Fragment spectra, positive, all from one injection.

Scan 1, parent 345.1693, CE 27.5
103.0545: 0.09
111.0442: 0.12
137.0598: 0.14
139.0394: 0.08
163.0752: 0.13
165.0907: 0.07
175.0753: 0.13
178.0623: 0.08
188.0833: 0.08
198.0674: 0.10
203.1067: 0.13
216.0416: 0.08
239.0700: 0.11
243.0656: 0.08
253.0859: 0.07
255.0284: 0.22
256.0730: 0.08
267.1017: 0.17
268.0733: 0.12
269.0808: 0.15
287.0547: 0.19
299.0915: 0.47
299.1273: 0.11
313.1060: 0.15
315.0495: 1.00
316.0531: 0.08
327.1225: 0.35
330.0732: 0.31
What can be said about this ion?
The ion is C20H25O5+. Much of the strong signal is not assigned to this ion.

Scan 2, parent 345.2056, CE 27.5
55.0549: 0.02
59.0498: 0.02
67.0549: 0.06 [C5H7+]
69.0706: 1.00 [C5H9+]
70.0738: 0.02
79.0547: 0.02
81.0704: 0.20 [C6H9+]
83.0497: 0.17 [C5H7O+]
95.0493: 0.02
95.0859: 0.04
107.0857: 0.04 [C8H11+]
109.0652: 0.04
109.1014: 0.07 [C8H13+]
123.1169: 0.25 [C9H15+]
151.0753: 0.02
151.1117: 0.34 [C10H15O+]
161.1327: 0.03
188.0830: 0.02
202.0980: 0.04
203.1069: 0.02
217.1226: 0.05 [C14H17O2+]
231.1383: 0.03
255.0292: 0.04
287.0540: 0.04
300.0269: 0.02
315.0494: 0.20
316.0519: 0.02
330.0714: 0.06
Best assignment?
Ion C21H29O4+, likely [M+H]+ of C21H28O4; structure open. Estimated probability 0.84.

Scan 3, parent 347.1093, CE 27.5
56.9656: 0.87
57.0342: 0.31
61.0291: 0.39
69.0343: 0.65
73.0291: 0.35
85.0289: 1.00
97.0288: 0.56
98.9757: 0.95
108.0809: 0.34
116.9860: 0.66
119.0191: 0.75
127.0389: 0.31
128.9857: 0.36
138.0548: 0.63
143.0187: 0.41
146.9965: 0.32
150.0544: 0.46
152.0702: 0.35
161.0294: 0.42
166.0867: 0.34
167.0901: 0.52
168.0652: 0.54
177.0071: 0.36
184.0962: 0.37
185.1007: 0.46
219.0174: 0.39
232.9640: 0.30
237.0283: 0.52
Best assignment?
By mass alone: 152.0702 C8H10NO2+, 138.0548 C7H8NO2+, 127.0389 C6H7O3+, 108.0809 C7H10N+, 97.0288 C5H5O2+, 85.0289 C4H5O2+.

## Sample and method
Organism listed for the study: Cinnamomum camphora
Mass spectrometer: Q Exactive
Study: Reference metabolome of Cinnamomum camphora, several tissues, redundant spectra removed
